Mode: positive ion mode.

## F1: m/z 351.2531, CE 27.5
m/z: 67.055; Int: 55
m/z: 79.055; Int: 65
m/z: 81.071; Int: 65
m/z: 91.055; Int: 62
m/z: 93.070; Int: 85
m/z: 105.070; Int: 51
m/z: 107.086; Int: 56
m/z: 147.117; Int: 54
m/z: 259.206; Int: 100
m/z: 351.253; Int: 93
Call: Ion C21H35O4+, likely [M+H]+ of C21H34O4; structure open.
Assigned peaks: m/z 351.253 C21H35O4+ precursor | m/z 259.206 C18H27O+ loss of C3H8O3 | m/z 147.117 C11H15+ | m/z 107.086 C8H11+ | m/z 105.070 C8H9+ | m/z 93.070 C7H9+ | m/z 91.055 C7H7+ | m/z 81.071 C6H9+ | m/z 79.055 C6H7+ | m/z 67.055 C5H7+

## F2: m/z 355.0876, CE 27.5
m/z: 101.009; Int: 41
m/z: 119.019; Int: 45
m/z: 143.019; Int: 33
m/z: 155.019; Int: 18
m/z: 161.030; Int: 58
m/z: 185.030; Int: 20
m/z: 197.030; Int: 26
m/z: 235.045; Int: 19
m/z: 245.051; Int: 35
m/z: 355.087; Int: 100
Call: No confident formula. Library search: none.

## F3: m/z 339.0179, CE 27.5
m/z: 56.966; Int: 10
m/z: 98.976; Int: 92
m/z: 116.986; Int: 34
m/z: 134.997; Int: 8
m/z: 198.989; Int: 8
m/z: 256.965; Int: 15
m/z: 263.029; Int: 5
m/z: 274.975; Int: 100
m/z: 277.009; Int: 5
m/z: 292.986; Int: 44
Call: Likely inorganic or metal-containing ion.

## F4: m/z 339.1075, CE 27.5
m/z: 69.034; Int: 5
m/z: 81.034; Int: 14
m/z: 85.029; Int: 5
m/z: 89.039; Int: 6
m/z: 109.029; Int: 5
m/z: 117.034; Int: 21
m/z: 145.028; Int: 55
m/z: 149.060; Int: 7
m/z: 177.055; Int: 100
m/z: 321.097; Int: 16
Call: [M+H-H2O]+ of C16H20O9; a weak lead is HY-N2723, COc1cc(C=CC(=O)OCC2OC(O)C(O)C(O)C2O)ccc1O or something close to it. Likely class: Cinnamic acids and derivatives.
Assigned peaks: m/z 321.097 C16H17O7+ loss of H2O | m/z 177.055 C10H9O3+ loss of C6H10O5 | m/z 149.060 C9H9O2+ loss of C7H10O6 | m/z 145.028 C9H5O2+ loss of C7H14O6 | m/z 117.034 C8H5O+ | m/z 109.029 C6H5O2+ | m/z 89.039 C7H5+ | m/z 85.029 C4H5O2+ | m/z 81.034 C5H5O+ | m/z 69.034 C4H5O+
Candidates for C16H20O9 [M+H-H2O]+, with the chance of each: HY-N2723, COc1cc(C=CC(=O)OCC2OC(O)C(O)C(O)C2O)ccc1O, p=19% | Feruloyl Hexoside, COc1cc(C=CC(=O)OC2OC(CO)C(O)C(O)C2O)ccc1O, p=14% | not listed, p=67%

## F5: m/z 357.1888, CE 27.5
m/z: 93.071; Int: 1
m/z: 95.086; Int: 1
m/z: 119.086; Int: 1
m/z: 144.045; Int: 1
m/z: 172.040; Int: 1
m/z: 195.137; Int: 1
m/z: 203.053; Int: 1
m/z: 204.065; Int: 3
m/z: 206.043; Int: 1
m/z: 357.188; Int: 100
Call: Losses from the precursor: C6H10O5 to 195.137. Low-mass fragments fit 119.086 C9H11+. No confident formula. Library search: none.

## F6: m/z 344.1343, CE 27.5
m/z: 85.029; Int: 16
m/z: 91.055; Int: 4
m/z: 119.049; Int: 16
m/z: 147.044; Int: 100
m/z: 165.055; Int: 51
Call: [M+NH4]+ of C15H18O8; a weak lead is Coumaroyl Hexoside, O=C(C=Cc1ccc(O)cc1)OC1OC(CO)C(O)C(O)C1O or something close to it. Likely class: Cinnamic acids and derivatives.
Assigned peaks: m/z 165.055 C9H9O3+ loss of C6H13NO5 | m/z 147.044 C9H7O2+ loss of C6H15NO6 | m/z 119.049 C8H7O+ | m/z 91.055 C7H7+ | m/z 85.029 C4H5O2+
Candidates for C15H18O8 [M+NH4]+, with the chance of each: Coumaroyl Hexoside, O=C(C=Cc1ccc(O)cc1)OC1OC(CO)C(O)C(O)C1O, p=55% | O=C(C=Cc1ccccc1O)OC1OC(CO)C(O)C(O)C1O, p=5% | O=C(C=Cc1ccc(O)cc1)OCC1OC(O)C(O)C(O)C1O, p=4% | O=C(O)C=Cc1ccc(OC2OC(CO)C(O)C(O)C2O)cc1, p=4% | not listed, p=32%

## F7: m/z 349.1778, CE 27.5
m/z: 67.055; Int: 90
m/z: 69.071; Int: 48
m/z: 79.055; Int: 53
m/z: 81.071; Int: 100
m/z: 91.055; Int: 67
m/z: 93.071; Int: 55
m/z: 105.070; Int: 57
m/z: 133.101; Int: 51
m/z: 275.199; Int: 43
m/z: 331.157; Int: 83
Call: Low-mass fragments fit 133.101 C10H13+, 105.070 C8H9+, 93.071 C7H9+, 91.055 C7H7+, 79.055 C6H7+. No confident formula. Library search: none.

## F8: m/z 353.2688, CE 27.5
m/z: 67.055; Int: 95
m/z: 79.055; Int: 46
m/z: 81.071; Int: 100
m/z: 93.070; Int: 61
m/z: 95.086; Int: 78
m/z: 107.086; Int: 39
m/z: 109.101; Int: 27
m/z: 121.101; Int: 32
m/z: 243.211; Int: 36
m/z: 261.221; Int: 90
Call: A weak lead: MG 18:3, C21H36O4, [M+H]+.
Assigned peaks: m/z 261.221 C18H29O+ loss of C3H8O3 | m/z 243.211 C18H27+ loss of C3H10O4 | m/z 121.101 C9H13+ | m/z 109.101 C8H13+ | m/z 107.086 C8H11+ | m/z 95.086 C7H11+ | m/z 93.070 C7H9+ | m/z 81.071 C6H9+ | m/z 79.055 C6H7+ | m/z 67.055 C5H7+

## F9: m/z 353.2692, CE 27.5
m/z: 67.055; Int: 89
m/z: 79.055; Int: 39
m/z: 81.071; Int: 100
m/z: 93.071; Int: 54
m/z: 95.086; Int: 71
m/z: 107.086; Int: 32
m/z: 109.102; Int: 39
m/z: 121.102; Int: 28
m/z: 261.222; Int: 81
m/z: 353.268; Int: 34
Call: A weak lead: MG 18:3, C21H36O4, [M+H]+.
Assigned peaks: m/z 353.268 C21H37O4+ precursor | m/z 261.222 C18H29O+ loss of C3H8O3 | m/z 121.102 C9H13+ | m/z 109.102 C8H13+ | m/z 107.086 C8H11+ | m/z 95.086 C7H11+ | m/z 93.071 C7H9+ | m/z 81.071 C6H9+ | m/z 79.055 C6H7+ | m/z 67.055 C5H7+

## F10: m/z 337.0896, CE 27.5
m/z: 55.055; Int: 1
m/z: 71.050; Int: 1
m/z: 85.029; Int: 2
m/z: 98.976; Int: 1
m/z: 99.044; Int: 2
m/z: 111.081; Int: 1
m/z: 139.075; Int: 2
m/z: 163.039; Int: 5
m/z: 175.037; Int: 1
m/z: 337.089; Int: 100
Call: Tentative composition C14H18NaO8+.
Assigned peaks: m/z 337.089 C14H18NaO8+ precursor | m/z 175.037 C8H8NaO3+ loss of C6H10O5 | m/z 163.039 C9H7O3+ loss of C5H11NaO5 | m/z 139.075 C8H11O2+ loss of C6H7NaO6 | m/z 111.081 C7H11O+ | m/z 99.044 C5H7O2+ | m/z 85.029 C4H5O2+ | m/z 71.050 C4H7O+ | m/z 55.055 C4H7+

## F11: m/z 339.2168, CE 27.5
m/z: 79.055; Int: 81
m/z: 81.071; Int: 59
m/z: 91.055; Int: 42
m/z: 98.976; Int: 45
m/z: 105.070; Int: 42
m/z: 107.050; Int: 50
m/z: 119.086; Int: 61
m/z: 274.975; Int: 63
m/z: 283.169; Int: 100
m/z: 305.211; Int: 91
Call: Ion C19H31O5+, likely [M+H]+ of C19H30O5; structure open.
Assigned peaks: m/z 119.086 C9H11+ | m/z 107.050 C7H7O+ | m/z 105.070 C8H9+ | m/z 91.055 C7H7+ | m/z 81.071 C6H9+ | m/z 79.055 C6H7+

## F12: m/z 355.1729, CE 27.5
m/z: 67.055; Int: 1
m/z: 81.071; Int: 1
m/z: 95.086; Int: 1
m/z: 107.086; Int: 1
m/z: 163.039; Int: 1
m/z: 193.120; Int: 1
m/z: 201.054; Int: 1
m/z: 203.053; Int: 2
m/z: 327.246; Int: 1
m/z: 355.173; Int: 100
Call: Tentative composition C16H28NaO7+.
Assigned peaks: m/z 355.173 C16H28NaO7+ precursor | m/z 203.053 C6H12NaO6+ loss of C10H16O | m/z 193.120 C10H18NaO2+ loss of C6H10O5 | m/z 163.039 C9H7O3+ loss of C7H21NaO4 | m/z 107.086 C8H11+ | m/z 95.086 C7H11+ | m/z 81.071 C6H9+ | m/z 67.055 C5H7+
Candidates for C16H28O7 [M+Na]+, with the chance of each: C=CC(C)(O)CCC=C(C)COC1OC(CO)C(O)C(O)C1O, p=19% | Unshuoside A, C=CC(O)(CCC=C(C)C)COC1OC(CO)C(O)C(O)C1O, p=8% | CC1(C)C2CC(O)C1(C)C(OC1OC(CO)C(O)C(O)C1O)C2, p=6% | not listed, p=67%

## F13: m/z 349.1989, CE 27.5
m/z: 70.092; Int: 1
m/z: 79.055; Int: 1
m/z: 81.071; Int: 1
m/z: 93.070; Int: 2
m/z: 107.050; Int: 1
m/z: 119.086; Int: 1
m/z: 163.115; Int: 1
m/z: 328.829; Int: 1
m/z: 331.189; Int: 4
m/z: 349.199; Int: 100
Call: Tentative composition C18H30NaO5+.
Assigned peaks: m/z 349.199 C18H30NaO5+ precursor | m/z 331.189 C18H28NaO4+ loss of H2O | m/z 119.086 C9H11+ | m/z 107.050 C7H7O+ | m/z 93.070 C7H9+ | m/z 81.071 C6H9+ | m/z 79.055 C6H7+
Candidates for C18H30O5 [M+Na]+, with the chance of each: 2,3-dinor-15-F2t-IsoP, CCCCCC(O)C=CC1C(O)CC(O)C1CC=CCC(=O)O, p=14% | 2,3-Dinor-PGE1, CCCCCC(O)C=CC1C(O)CC(=O)C1CCCCC(=O)O, p=5% | CCCCCC(O)C=CC1C(=O)CC(O)C1CCCCC(=O)O, p=4% | not listed, p=77%

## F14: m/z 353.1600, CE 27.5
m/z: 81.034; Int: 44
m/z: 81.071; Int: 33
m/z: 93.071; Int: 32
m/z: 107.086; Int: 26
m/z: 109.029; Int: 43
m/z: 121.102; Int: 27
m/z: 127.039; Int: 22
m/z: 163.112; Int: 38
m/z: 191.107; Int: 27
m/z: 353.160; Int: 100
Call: Ion C18H25O7+, likely [M+H]+ of C18H24O7; structure open.
Assigned peaks: m/z 353.160 C18H25O7+ precursor | m/z 191.107 C12H15O2+ loss of C6H10O5 | m/z 163.112 C11H15O+ loss of C7H10O6 | m/z 127.039 C6H7O3+ | m/z 121.102 C9H13+ | m/z 109.029 C6H5O2+ | m/z 107.086 C8H11+ | m/z 93.071 C7H9+ | m/z 81.071 C6H9+ | m/z 81.034 C5H5O+

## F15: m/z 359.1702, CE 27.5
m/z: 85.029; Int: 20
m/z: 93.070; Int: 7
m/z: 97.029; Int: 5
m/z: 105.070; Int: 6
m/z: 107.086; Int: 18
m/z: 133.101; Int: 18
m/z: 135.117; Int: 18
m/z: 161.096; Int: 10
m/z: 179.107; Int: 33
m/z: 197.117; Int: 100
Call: [M+H]+ of C17H26O8; a weak lead is CC1(C)CC(OC2OC(CO)C(O)C(O)C2O)CC2(C)OC(=O)C=C12 or something close to it. Likely class: Organooxygen compounds.
Assigned peaks: m/z 197.117 C11H17O3+ loss of C6H10O5 | m/z 179.107 C11H15O2+ loss of C6H12O6 | m/z 161.096 C11H13O+ loss of C6H14O7 | m/z 135.117 C10H15+ | m/z 133.101 C10H13+ | m/z 107.086 C8H11+ | m/z 105.070 C8H9+ | m/z 97.029 C5H5O2+ | m/z 93.070 C7H9+ | m/z 85.029 C4H5O2+
Candidates for C17H26O8 [M+H]+, with the chance of each: CC1(C)CC(OC2OC(CO)C(O)C(O)C2O)CC2(C)OC(=O)C=C12, p=61% | not listed, p=39%

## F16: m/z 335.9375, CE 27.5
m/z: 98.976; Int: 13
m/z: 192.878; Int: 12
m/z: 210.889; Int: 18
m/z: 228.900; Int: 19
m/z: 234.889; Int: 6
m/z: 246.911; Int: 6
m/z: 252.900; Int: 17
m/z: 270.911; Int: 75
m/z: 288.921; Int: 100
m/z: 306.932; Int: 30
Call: Likely inorganic or metal-containing ion.

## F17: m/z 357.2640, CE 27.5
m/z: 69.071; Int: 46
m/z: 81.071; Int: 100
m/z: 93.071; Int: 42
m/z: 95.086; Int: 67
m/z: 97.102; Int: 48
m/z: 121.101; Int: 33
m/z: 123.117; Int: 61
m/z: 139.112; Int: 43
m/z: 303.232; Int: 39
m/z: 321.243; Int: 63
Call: Ion C20H37O5+, likely [M+H]+ of C20H36O5; structure open.
Assigned peaks: m/z 321.243 C20H33O3+ loss of 2 H2O | m/z 303.232 C20H31O2+ loss of 3 H2O | m/z 139.112 C9H15O+ | m/z 123.117 C9H15+ | m/z 121.101 C9H13+ | m/z 97.102 C7H13+ | m/z 95.086 C7H11+ | m/z 93.071 C7H9+ | m/z 81.071 C6H9+ | m/z 69.071 C5H9+

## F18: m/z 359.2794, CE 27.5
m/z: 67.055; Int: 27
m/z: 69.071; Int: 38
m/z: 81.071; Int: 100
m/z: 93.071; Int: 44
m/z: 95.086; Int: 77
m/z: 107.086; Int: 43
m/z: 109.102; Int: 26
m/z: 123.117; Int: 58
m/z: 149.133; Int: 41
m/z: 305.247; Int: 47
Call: Ion C20H39O5+, likely [M+H]+ of C20H38O5; structure open.
Assigned peaks: m/z 305.247 C20H33O2+ loss of 3 H2O | m/z 149.133 C11H17+ | m/z 123.117 C9H15+ | m/z 109.102 C8H13+ | m/z 107.086 C8H11+ | m/z 95.086 C7H11+ | m/z 93.071 C7H9+ | m/z 81.071 C6H9+ | m/z 69.071 C5H9+ | m/z 67.055 C5H7+

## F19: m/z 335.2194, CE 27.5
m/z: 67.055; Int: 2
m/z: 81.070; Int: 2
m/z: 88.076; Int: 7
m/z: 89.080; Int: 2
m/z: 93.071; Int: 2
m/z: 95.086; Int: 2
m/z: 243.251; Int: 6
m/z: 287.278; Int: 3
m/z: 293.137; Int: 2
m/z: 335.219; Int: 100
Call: Tentative composition C18H32NaO4+. This spectrum alone may not be enough to confirm it.

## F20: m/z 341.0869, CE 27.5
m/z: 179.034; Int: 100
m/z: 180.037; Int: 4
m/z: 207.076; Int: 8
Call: [M+H]+ of C15H16O9; a weak lead is Esculin, O=c1ccc2cc(OC3OC(CO)C(O)C(O)C3O)c(O)cc2o1 or something close to it.
Assigned peaks: m/z 179.034 C9H7O4+ loss of C6H10O5

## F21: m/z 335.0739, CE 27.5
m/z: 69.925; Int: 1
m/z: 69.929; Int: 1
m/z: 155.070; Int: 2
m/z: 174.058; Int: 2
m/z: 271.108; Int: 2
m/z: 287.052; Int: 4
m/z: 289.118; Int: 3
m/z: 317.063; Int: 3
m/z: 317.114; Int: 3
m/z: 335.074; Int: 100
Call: Losses from the precursor: H2O to 317.063. Low-mass fragments fit 155.070 C8H11O3+. No confident formula. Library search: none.

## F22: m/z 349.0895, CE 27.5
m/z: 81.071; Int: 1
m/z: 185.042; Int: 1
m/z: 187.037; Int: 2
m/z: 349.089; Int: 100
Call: Ion C15H18NaO8+, likely [M+Na]+ of C15H18O8; structure open.
Assigned peaks: m/z 349.089 C15H18NaO8+ precursor | m/z 187.037 C9H8NaO3+ loss of C6H10O5 | m/z 185.042 C6H10NaO5+ loss of C9H8O3 | m/z 81.071 C6H9+
Candidates for C15H18O8 [M+Na]+, with the chance of each: Coumaroyl Hexoside, O=C(C=Cc1ccc(O)cc1)OC1OC(CO)C(O)C(O)C1O, p=30% | O=C(O)C=Cc1ccccc1OC1OC(CO)C(O)C(O)C1O, p=10% | not listed, p=60%

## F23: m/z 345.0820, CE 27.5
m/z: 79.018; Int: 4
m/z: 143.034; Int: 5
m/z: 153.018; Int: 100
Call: Likely Theogallin, O=C(OC1CC(O)(C(=O)O)CC(O)C1O)c1cc(O)c(O)c(O)c1 (C14H16O10, [M+H]+). Likely class: Organooxygen compounds.
Assigned peaks: m/z 153.018 C7H5O4+ (*C(=O)c1cc(O)c(O)c(O)c1) | m/z 143.034 C6H7O4+ | m/z 79.018 C5H3O+
Candidates for C14H16O10 [M+H]+, with the chance of each: Theogallin, O=C(OC1CC(O)(C(=O)O)CC(O)C1O)c1cc(O)c(O)c(O)c1, p=71% | 4-O-Galloylquinic acid, O=C(OC1C(O)CC(O)(C(=O)O)CC1O)c1cc(O)c(O)c(O)c1, p=11% | O=C(OC1(C(=O)O)CC(O)C(O)C(O)C1)c1cc(O)c(O)c(O)c1, p=10% | O=C(O)C1(O)CC(O)C(O)C(O)(C(=O)c2cc(O)c(O)c(O)c2)C1, p=4% | not listed, p=4%

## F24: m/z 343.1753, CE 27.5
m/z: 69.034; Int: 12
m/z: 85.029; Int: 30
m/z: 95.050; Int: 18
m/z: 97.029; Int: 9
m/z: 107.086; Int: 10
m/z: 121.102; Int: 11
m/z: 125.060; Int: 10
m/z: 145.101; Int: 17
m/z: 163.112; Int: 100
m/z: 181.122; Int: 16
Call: Ion C17H27O7+, likely [M+H]+ of C17H26O7; structure open.
Assigned peaks: m/z 181.122 C11H17O2+ loss of C6H10O5 | m/z 163.112 C11H15O+ loss of C6H12O6 | m/z 145.101 C11H13+ loss of C6H14O7 | m/z 125.060 C7H9O2+ | m/z 121.102 C9H13+ | m/z 107.086 C8H11+ | m/z 97.029 C5H5O2+ | m/z 95.050 C6H7O+ | m/z 85.029 C4H5O2+ | m/z 69.034 C4H5O+
Candidates for C17H26O7 [M+H]+, with the chance of each: Jasmolone glucoside, CCC=CCC1=C(C)C(OC2OC(CO)C(O)C(O)C2O)CC1=O, p=13% | not listed, p=87%

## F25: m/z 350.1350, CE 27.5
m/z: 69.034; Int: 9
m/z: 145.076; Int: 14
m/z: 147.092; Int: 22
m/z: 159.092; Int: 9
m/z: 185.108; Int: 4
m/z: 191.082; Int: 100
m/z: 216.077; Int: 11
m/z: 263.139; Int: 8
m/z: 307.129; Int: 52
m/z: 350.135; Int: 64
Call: Ion C16H20N3O6+, likely [M+H]+ of C16H19N3O6; structure open.
Assigned peaks: m/z 350.135 C16H20N3O6+ precursor | m/z 307.129 C15H19N2O5+ loss of HNCO | m/z 263.139 C14H19N2O3+ loss of C2HNO3 | m/z 216.077 C11H10N3O2+ loss of C5H10O4 | m/z 191.082 C10H11N2O2+ loss of C6H9NO4 | m/z 185.108 C12H13N2+ loss of C4H7NO6 | m/z 159.092 C10H11N2+ loss of C6H9NO6 | m/z 147.092 C9H11N2+ | m/z 145.076 C9H9N2+ | m/z 69.034 C4H5O+

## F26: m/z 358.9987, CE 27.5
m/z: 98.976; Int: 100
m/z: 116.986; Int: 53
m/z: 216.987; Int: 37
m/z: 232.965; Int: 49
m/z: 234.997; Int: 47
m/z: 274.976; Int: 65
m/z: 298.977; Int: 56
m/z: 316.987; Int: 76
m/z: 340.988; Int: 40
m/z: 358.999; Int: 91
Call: Likely inorganic or metal-containing ion.

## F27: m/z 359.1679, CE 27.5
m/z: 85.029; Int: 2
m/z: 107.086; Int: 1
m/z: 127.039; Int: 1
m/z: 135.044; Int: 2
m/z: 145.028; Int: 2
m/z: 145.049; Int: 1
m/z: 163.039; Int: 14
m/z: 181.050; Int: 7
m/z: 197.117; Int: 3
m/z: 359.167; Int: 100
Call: Low-mass fragments fit 127.039 C6H7O3+, 107.086 C8H11+. No confident formula. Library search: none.

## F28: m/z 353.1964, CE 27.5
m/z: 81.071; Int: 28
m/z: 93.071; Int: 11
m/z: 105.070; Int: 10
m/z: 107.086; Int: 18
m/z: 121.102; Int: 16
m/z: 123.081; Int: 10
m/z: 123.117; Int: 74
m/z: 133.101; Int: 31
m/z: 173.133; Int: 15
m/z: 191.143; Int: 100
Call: Tentative composition C19H29O6+.
Assigned peaks: m/z 191.143 C13H19O+ loss of C6H10O5 | m/z 173.133 C13H17+ loss of C6H12O6 | m/z 133.101 C10H13+ | m/z 123.117 C9H15+ | m/z 123.081 C8H11O+ | m/z 121.102 C9H13+ | m/z 107.086 C8H11+ | m/z 105.070 C8H9+ | m/z 93.071 C7H9+ | m/z 81.071 C6H9+

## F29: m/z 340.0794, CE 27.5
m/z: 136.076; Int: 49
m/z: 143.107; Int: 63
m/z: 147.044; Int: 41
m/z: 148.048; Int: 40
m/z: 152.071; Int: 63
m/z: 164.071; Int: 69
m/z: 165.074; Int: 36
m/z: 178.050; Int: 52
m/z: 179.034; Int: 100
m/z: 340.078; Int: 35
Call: Low-mass fragments fit 152.071 C8H10NO2+, 143.107 C8H15O2+, 136.076 C8H10NO+. No confident formula. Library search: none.

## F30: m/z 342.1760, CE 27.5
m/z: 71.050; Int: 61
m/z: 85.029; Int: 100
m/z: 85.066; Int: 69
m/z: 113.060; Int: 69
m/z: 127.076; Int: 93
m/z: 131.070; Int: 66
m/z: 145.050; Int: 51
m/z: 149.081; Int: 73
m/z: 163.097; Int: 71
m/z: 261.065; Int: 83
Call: Tentative composition C13H28NO9+.
Assigned peaks: m/z 163.097 C7H15O4+ loss of C6H13NO5 | m/z 149.081 C6H13O4+ loss of C7H15NO5 | m/z 145.050 C6H9O4+ loss of C7H19NO5 | m/z 131.070 C6H11O3+ | m/z 127.076 C7H11O2+ | m/z 113.060 C6H9O2+ | m/z 85.066 C5H9O+ | m/z 85.029 C4H5O2+ | m/z 71.050 C4H7O+
Candidates for C13H24O9 [M+NH4]+, with the chance of each: COC1CC(O)OC(C)C1OC1OC(CO)C(O)C(O)C1O, p=12% | COC1C(O)OC(CO)C(O)C1OC1OC(C)C(O)CC1O, p=4% | COC(CC=O)C(OC1OC(CO)C(O)C(O)C1O)C(C)O, p=4% | COC1OC(CO)C(O)C(OC2OC(C)C(O)CC2O)C1O, p=4% | not listed, p=76%

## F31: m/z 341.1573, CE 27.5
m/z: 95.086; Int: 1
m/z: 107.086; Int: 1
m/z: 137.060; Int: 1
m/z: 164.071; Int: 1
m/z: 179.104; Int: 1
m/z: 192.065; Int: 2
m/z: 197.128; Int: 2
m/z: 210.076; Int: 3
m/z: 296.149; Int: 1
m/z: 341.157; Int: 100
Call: Tentative composition C15H26NaO7+. This spectrum alone may not be enough to confirm it.

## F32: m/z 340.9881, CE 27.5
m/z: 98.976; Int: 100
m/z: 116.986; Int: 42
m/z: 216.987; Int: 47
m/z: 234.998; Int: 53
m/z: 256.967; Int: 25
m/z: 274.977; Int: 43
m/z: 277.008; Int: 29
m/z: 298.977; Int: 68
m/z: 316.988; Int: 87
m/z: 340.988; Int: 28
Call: Likely inorganic or metal-containing ion.

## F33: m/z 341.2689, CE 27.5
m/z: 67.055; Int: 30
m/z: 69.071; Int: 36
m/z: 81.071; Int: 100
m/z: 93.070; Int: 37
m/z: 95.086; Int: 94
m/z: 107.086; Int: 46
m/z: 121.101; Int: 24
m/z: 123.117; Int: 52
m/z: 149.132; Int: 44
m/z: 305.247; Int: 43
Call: Ion C20H37O4+, likely [M+H]+ of C20H36O4; structure open.
Assigned peaks: m/z 305.247 C20H33O2+ loss of 2 H2O | m/z 149.132 C11H17+ loss of C9H20O4 | m/z 123.117 C9H15+ | m/z 121.101 C9H13+ | m/z 107.086 C8H11+ | m/z 95.086 C7H11+ | m/z 93.070 C7H9+ | m/z 81.071 C6H9+ | m/z 69.071 C5H9+ | m/z 67.055 C5H7+

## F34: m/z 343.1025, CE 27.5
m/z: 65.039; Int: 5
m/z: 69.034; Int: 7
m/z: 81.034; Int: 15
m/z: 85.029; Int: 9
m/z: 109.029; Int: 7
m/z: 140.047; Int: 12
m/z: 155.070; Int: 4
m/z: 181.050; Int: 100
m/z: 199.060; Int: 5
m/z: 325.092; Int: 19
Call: [M+H-H2O]+ of C15H20O10; a weak lead is COc1cc(C(=O)OCC2OC(O)C(O)C(O)C2O)cc(OC)c1O or something close to it. Likely class: Tannins.
Assigned peaks: m/z 325.092 C15H17O8+ loss of H2O | m/z 199.060 C9H11O5+ loss of C6H8O4 | m/z 181.050 C9H9O4+ loss of C6H10O5 | m/z 155.070 C8H11O3+ loss of C7H8O6 | m/z 140.047 C7H8O3+• | m/z 109.029 C6H5O2+ | m/z 85.029 C4H5O2+ | m/z 81.034 C5H5O+ | m/z 69.034 C4H5O+ | m/z 65.039 C5H5+
Candidates for C15H20O10 [M+H-H2O]+, with the chance of each: COc1cc(C(=O)OCC2OC(O)C(O)C(O)C2O)cc(OC)c1O, p=58% | Benzoic acid + 1O, 2MeO, O-Hex, COc1cc(C(=O)OC2OC(CO)C(O)C(O)C2O)cc(OC)c1O, p=5% | not listed, p=37%

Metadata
Study organism: Bergenia purpurascens
Instrument: Q Exactive
Study: Reference metabolome of Bergenia purpurascens, several tissues, redundant spectra removed
